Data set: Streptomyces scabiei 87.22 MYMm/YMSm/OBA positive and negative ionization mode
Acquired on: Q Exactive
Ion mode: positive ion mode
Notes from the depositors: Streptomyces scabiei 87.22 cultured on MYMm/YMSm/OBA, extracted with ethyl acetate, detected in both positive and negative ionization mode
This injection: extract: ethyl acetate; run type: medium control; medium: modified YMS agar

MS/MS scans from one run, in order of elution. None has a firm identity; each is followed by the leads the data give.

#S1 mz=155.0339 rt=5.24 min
81.0341	100	C5H5O+ (C2H2O3 lost)
71.0498	79	C4H7O+ (C3O3 lost)
99.0445	54	C5H7O2+ (C2O2 lost)
109.0287	52	C6H5O2+ (CH2O2 lost)
155.0341	44	C7H7O4+ (precursor)
127.0392	23	C6H7O3+ (CO lost)
109.0652	20
81.0705	19
137.0711	13
137.0599	10
95.0495	10
70.0658	10
127.0863	9
137.0237	8	C7H5O3+ (H2O lost)
109.1018	7
127.0762	7
83.0133	7	C4H3O2+ (C3H4O2 lost)
98.9845	7
95.0861	6
82.0657	5
79.0548	5
91.0547	5
110.1051	5
83.0496	4
84.0814	3
113.0349	3
111.0447	3
137.0965	3
138.0997	3
84.0449	3
113.0601	3
95.0607	3
85.0291	3
123.0448	3
96.0895	3
99.0919	2
Result: Likely patulin, O=C1C=C2C(=CCOC2O)O1 or a close isomer (C7H6O4, [M+H]+). Confidence 0.73.
Candidates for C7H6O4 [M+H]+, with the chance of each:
0.48 patulin, O=C1C=C2C(=CCOC2O)O1
0.06 neopatulin, O=C1C=C2COC(O)C=C2O1
0.46 not listed

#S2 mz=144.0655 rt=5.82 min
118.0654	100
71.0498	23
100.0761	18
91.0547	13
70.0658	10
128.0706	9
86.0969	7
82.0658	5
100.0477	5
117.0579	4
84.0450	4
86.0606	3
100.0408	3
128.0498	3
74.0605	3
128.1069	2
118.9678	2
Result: Ion formula C6H10NO3+; adduct and structure open. Some main peaks are unassigned, so the spectrum may be mixed.

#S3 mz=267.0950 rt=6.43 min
136.0618	100
240.1034	18
181.0666	11
180.0630	5	C7H11NNaO3+ (C3H5NO2 lost)
74.0606	4
152.0565	4
Result: C10H16N2NaO5+; most likely C10H16N2O5 as [M+Na]+. No structure assigned. Another ion of the same compound would help confirm this. Confidence 0.88.

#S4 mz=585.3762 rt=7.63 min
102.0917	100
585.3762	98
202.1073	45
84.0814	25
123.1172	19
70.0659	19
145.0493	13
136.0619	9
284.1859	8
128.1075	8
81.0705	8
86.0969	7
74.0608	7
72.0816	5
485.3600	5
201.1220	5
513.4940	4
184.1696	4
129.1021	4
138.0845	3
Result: Small ions: 136.0619 C5H6N5+, 128.1075 C7H14NO+, 123.1172 C9H15+, 102.0917 C5H12NO+, 86.0969 C5H12N+, 84.0814 C5H10N+. Often a marker: 84.0814 (lysine or pipecolate immonium); isomers are possible.

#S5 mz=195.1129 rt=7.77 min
179.0816	100	C9H11N2O2+ (CH4 lost)
83.0610	73	C4H7N2+
137.0708	69	C7H9N2O+ (C3H6O lost)
70.0658	60	C4H8N+
72.0814	52	C4H10N+
109.0764	32	C6H9N2+ (C4H6O2 lost)
81.0453	28	C4H5N2+
134.0965	27	C9H12N+ (CH3NO2 lost)
98.0606	26	C5H8NO+ (C5H7NO lost)
169.1339	25
84.0814	24	C5H10N+
151.0867	20	C8H11N2O+ (C2H4O lost)
168.0784	17
127.0868	16	C6H11N2O+ (C4H4O lost)
84.0450	15	C4H6NO+
133.0761	15	C8H9N2+ (C2H6O2 lost)
124.1122	14	C8H14N+ (C2HNO2 lost)
82.0487	14
86.0970	13	C5H12N+
81.0704	13	C6H9+
161.0705	12	C9H9N2O+ (CH6O lost)
109.0653	12	C7H9O+ (C3H6N2O lost)
151.0405	12
105.0703	11	C8H9+ (C2H6N2O2 lost)
107.0494	11	C7H7O+ (C3H8N2O lost)
95.0497	10	C6H7O+
137.0599	9	C8H9O2+ (C2H6N2 lost)
95.0861	9	C7H11+
122.0714	9
138.0547	8	C7H8NO2+ (C3H7N lost)
151.0754	8	C9H11O2+ (CH4N2 lost)
138.0912	8	C8H12NO+ (C2H3NO lost)
141.1383	7
123.0911	7	C7H11N2+ (C3H4O2 lost)
99.0921	7	C5H11N2+ (C5H4O2 lost)
123.0741	7
Result: Tentative composition C10H15N2O2+. A better scan would help confirm this. Confidence 0.76.

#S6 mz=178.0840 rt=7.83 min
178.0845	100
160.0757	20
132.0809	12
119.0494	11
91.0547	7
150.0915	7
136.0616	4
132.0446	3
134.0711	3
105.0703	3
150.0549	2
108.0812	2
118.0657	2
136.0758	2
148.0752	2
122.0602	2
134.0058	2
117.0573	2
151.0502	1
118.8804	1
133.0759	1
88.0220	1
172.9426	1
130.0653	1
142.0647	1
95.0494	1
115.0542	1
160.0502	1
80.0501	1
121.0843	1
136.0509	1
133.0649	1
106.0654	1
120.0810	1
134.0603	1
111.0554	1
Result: Ion formula C8H13NNaO2+; adduct and structure open. Another ion of the same compound would help confirm this.

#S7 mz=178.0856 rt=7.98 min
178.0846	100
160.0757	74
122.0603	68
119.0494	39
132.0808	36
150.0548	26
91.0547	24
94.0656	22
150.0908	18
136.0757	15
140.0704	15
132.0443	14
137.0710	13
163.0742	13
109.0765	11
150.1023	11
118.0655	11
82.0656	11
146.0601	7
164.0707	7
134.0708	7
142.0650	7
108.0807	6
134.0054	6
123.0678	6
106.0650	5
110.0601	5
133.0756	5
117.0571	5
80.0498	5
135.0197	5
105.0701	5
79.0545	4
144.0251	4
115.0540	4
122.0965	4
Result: Mass differences fit H2O to 160.0757, CO to 150.0908, C2H4 to 150.0548, CH2O2 to 132.0808. Small ions: 150.0548 C8H8NO2+, 140.0704 C7H10NO2+, 137.0710 C7H9N2O+, 136.0757 C8H10NO+, 132.0808 C9H10N+, 122.0965 C8H12N+, 122.0603 C7H8NO+, 118.0655 C8H8N+, 115.0540 C9H7+, 110.0601 C6H8NO+, 109.0765 C6H9N2+, 108.0807 C7H10N+, 106.0650 C7H8N+, 105.0701 C8H9+, 94.0656 C6H8N+, 91.0547 C7H7+, 82.0656 C5H8N+, 80.0498 C5H6N+, 79.0545 C6H7+. Often a marker: 136.0757 (tyrosine immonium), 91.0547 (benzyl or tropylium); isomers are possible. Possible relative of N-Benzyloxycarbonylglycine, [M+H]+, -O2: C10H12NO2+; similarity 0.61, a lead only.

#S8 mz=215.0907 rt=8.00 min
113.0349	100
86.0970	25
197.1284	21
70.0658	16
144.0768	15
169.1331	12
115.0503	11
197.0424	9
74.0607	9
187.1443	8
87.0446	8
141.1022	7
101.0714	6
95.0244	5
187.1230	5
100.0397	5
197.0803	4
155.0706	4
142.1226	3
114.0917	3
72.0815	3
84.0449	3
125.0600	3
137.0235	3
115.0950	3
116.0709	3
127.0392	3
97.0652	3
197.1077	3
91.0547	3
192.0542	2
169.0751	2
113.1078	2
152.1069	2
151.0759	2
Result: Small ions: 144.0768 C5H10N3O2+, 141.1022 C7H13N2O+, 95.0244 C4H3N2O+, 87.0446 C4H7O2+.

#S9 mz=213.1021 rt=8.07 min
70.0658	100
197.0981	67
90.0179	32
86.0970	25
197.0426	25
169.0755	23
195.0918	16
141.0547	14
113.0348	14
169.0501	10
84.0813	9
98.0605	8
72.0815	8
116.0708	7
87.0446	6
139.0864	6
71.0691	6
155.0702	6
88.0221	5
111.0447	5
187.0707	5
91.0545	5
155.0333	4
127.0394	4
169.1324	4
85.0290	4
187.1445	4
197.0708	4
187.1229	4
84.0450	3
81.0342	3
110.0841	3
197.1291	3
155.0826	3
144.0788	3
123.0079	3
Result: C13H13N2O+; most likely C13H12N2O as [M+H]+. No structure assigned.

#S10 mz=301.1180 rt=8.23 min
283.1075	100	C16H15N2O3+ (H2O lost)
211.0865	32	C13H11N2O+ (C3H6O3 lost)
239.0813	18	C14H11N2O2+ (C2H6O2 lost)
185.0709	17	C11H9N2O+
301.1193	12	C16H17N2O4+ (precursor)
235.0865	9	C15H11N2O+ (CH6O3 lost)
247.0865	9	C16H11N2O+ (3 H2O lost)
265.0968	6	C16H13N2O2+ (2 H2O lost)
184.1695	5
144.0807	5	C10H10N+
213.0657	3
222.0787	3
130.0653	3
223.0867	2
169.0757	2
84.0813	2
167.0598	2
70.0658	2
Result: [M+H]+ of C16H16N2O4; best candidate, uncertain: 3,4,5-trihydroxy-1-(9H-pyrido[3,4-b]indol-1-yl)pentan-1-one, O=C(CC(O)C(O)CO)c1nccc2c1[nH]c1ccccc12. Likely class: Harmala alkaloids. Confidence 0.63.
Candidates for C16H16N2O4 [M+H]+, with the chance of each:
0.63 3,4,5-trihydroxy-1-(9H-pyrido[3,4-b]indol-1-yl)pentan-1-one, O=C(CC(O)C(O)CO)c1nccc2c1[nH]c1ccccc12
0.03 3,4,5-trihydroxy-2-(9H-pyrido[3,4-b]indol-1-yl)pentanal, O=CC(c1nccc2c1[nH]c1ccccc12)C(O)C(O)CO
0.34 not listed

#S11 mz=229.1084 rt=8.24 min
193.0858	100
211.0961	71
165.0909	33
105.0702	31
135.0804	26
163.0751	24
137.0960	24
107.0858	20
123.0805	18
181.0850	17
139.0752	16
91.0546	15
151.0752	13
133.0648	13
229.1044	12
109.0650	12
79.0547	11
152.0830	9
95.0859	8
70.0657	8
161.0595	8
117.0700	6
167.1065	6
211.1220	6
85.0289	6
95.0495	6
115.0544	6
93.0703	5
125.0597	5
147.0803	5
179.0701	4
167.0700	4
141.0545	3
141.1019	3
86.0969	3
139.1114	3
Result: Small ions: 137.0960 C9H13O+, 135.0804 C9H11O+, 123.0805 C8H11O+, 109.0650 C7H9O+, 107.0858 C8H11+, 105.0702 C8H9+, 95.0859 C7H11+, 95.0495 C6H7O+, 93.0703 C7H9+, 91.0546 C7H7+, 85.0289 C4H5O2+, 79.0547 C6H7+, 70.0657 C4H8N+.

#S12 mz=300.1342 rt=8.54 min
283.1054	100
84.0814	67	C5H10N+
211.0866	43	C13H11N2O+ (C3H7NO2 lost)
283.2036	32
70.0658	23	C4H8N+
239.0809	22	C14H11N2O2+ (C2H7NO lost)
185.0709	22	C11H9N2O+
235.0865	19	C15H11N2O+ (CH7NO2 lost)
237.1961	19
116.0709	18	C5H10NO2+
82.0658	16	C5H8N+
201.1234	16
95.0859	16	C7H11+
105.0702	15	C8H9+
102.0918	15	C5H12NO+
86.0970	14	C5H12N+
130.0864	14	C6H12NO2+
155.1066	13
265.0960	12
247.0867	11	C16H11N2O+ (2 H2O + NH3 lost)
255.1332	11
100.0398	10	C4H6NO2+
158.0802	8
91.0548	8	C7H7+
260.0892	7
93.0703	7	C7H9+
109.1013	7	C8H13+
142.1227	7
142.1593	6
255.1519	6
119.0859	6	C9H11+
130.0652	6	C9H8N+
175.0866	6	C10H11N2O+
176.0907	6
72.0815	6	C4H10N+
165.1026	6	C9H13N2O+
Result: Tentative composition C16H18N3O3+. This spectrum alone may not be enough to confirm it. Confidence 0.70.
Candidates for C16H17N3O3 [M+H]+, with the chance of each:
0.22 O=C1C2CC3(O)c4ccccc4NC3N2C(=O)C2CCCN12
0.78 not listed

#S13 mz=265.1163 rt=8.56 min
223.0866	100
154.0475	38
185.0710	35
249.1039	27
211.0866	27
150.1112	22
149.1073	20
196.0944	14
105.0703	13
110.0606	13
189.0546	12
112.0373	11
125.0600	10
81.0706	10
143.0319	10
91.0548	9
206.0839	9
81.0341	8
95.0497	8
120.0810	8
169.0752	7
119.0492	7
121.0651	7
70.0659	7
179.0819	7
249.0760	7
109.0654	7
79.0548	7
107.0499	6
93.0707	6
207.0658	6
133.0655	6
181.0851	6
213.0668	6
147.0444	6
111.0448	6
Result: Tentative composition C11H18N2NaO4+. Another ion of the same compound would help confirm this.

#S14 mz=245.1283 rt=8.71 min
70.0658	100	C4H8N+
121.0843	61
120.0809	51	C8H10N+
71.0691	38
154.0737	28	C7H10N2O2+•
155.0773	27
218.1368	24
173.1154	17
98.0604	11	C5H8NO+
99.0637	6
132.0525	4
172.1120	4
149.0792	3
144.0655	2
131.0491	2
186.1487	2
201.1100	2
84.0449	2
153.0656	2
Result: Likely cyclo(L-Phe-D-Pro), O=C1NC(Cc2ccccc2)C(=O)N2CCCC12 or a close isomer (C14H16N2O2, [M+H]+). Likely class: Carboxylic acids and derivatives. Confidence 0.88.
Candidates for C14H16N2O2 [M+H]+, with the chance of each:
0.88 cyclo(L-Phe-D-Pro), O=C1NC(Cc2ccccc2)C(=O)N2CCCC12
0.12 not listed

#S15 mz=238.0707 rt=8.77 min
142.0498	100	C6H8NO3+ (C5H4O2 lost)
114.0551	73	C5H8NO2+
84.0449	34	C4H6NO+
164.0704	19	C9H10NO2+ (C2H2O3 lost)
96.0447	8	C5H6NO+
238.0706	8	C11H12NO5+ (precursor)
192.0653	6	C10H10NO3+ (CH2O2 lost)
81.0340	6	C5H5O+
107.0494	6	C7H7O+
170.0446	6	C7H8NO4+ (C4H4O lost)
Result: [M+H]+ of C11H11NO5; best candidate, uncertain: O=C(CN1C(=O)CCC1C(=O)O)c1ccco1. Confidence 0.69.
Candidates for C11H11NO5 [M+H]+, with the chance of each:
0.69 O=C(CN1C(=O)CCC1C(=O)O)c1ccco1
0.31 not listed

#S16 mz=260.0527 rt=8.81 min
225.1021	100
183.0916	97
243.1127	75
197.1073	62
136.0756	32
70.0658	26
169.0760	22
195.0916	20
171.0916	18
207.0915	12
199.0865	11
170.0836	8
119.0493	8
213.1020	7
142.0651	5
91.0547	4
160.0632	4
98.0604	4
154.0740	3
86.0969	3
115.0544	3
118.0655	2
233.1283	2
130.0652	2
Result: Ion formula C11H11NNaO5+; adduct and structure open. Another ion of the same compound would help confirm this. Some main peaks are unassigned, so the spectrum may be mixed.
